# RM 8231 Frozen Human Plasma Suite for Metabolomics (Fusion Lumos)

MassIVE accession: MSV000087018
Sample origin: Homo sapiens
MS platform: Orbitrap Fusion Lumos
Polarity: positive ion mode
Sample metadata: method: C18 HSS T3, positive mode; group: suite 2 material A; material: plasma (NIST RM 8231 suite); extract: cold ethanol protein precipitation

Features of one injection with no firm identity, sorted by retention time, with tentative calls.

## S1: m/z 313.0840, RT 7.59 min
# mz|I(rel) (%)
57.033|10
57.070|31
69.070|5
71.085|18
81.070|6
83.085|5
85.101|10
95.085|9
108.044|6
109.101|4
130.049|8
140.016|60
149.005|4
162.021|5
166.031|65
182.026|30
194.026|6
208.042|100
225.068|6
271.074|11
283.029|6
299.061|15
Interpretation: Tentatively Acetaminophen mercapturate, CC(=O)Nc1ccc(O)c(SCC(NC(C)=O)C(=O)O)c1 (C13H16N2O5S, [M+H]+). Class: Carboxylic acids and derivatives. (p = 0.69).
Assigned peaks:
- m/z 57.033 C3H5O+
- m/z 57.070 C4H9+
- m/z 69.070 C5H9+
- m/z 71.085 C5H11+
- m/z 81.070 C6H9+
- m/z 83.085 C6H11+
- m/z 85.101 C6H13+
- m/z 95.085 C7H11+
- m/z 108.044 C6H6NO+
- m/z 109.101 C8H13+
- m/z 130.049 C5H8NO3+
- m/z 140.016 C6H6NOS+
- m/z 149.005 C8H5OS+
- m/z 162.021 C5H8NO3S+
- m/z 166.031 C8H8NOS+
- m/z 182.026 C8H8NO2S+
- m/z 194.026 C9H8NO2S+
- m/z 208.042 C10H10NO2S+
- m/z 225.068 C10H13N2O2S+
Possible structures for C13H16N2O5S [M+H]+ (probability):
- Acetaminophen mercapturate, CC(=O)Nc1ccc(O)c(SCC(NC(C)=O)C(=O)O)c1 (69%)
- not listed (31%)

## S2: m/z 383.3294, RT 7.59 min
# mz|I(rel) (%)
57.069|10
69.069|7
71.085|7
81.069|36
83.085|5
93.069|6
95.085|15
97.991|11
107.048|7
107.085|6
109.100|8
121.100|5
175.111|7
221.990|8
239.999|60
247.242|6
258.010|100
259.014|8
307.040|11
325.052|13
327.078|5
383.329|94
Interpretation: Composition C27H43O+; not identified further. This scan alone may not settle the call. Some main peaks are unassigned, so the spectrum may be mixed.

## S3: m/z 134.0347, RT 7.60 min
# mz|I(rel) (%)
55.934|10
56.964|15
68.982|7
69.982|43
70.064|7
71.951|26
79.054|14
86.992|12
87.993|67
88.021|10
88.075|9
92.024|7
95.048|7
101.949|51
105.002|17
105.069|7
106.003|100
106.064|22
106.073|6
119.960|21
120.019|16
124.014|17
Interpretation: Neutral losses: C2H4 to 106.003, C2H6O to 87.993. Low-mass fragments fit 95.048 C6H7O+, 79.054 C6H7+, 70.064 C4H8N+.

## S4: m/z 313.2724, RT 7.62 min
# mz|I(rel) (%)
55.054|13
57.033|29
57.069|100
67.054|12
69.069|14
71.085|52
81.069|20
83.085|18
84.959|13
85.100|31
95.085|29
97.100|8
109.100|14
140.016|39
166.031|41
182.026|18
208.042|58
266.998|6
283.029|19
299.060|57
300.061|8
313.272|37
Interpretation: Tentatively the lipid MG 16:0 (C19H38O4, [M+H-H2O]+). (p = 0.61).
Assigned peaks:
- m/z 55.054 C4H7+
- m/z 57.033 C3H5O+
- m/z 57.069 C4H9+
- m/z 67.054 C5H7+
- m/z 69.069 C5H9+
- m/z 71.085 C5H11+
- m/z 81.069 C6H9+
- m/z 83.085 C6H11+
- m/z 85.100 C6H13+
- m/z 95.085 C7H11+
- m/z 97.100 C7H13+
- m/z 109.100 C8H13+
- m/z 313.272 C19H37O3+ precursor

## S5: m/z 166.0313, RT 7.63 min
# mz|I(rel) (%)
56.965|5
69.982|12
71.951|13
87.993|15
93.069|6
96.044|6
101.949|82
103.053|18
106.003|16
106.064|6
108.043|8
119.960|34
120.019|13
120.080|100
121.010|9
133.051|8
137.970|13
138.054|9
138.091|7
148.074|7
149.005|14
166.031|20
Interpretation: Composition C8H8NOS+; not identified further. May be an in-source fragment. Some main peaks are unassigned, so the spectrum may be mixed.

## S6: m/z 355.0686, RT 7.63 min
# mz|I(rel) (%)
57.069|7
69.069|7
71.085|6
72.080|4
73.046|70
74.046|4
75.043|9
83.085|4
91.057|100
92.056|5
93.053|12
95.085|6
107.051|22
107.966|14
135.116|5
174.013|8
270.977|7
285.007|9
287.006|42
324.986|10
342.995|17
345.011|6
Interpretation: Likely metal adduct ion. This scan alone may not settle the call. (p = 0.95)

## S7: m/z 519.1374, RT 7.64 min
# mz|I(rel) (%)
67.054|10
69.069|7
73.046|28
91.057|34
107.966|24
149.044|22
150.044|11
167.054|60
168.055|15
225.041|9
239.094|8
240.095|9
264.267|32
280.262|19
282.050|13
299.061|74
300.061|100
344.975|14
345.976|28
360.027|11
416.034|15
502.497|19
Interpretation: Likely siloxane background ion. This scan alone may not settle the call. (p = 0.93)

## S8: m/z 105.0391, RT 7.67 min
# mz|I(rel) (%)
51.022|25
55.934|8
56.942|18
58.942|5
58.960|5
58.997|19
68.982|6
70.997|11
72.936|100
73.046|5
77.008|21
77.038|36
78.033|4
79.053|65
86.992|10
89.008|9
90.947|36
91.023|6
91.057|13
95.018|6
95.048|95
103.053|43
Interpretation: Neutral losses: C2H4 to 77.008, C2H6O to 58.997.
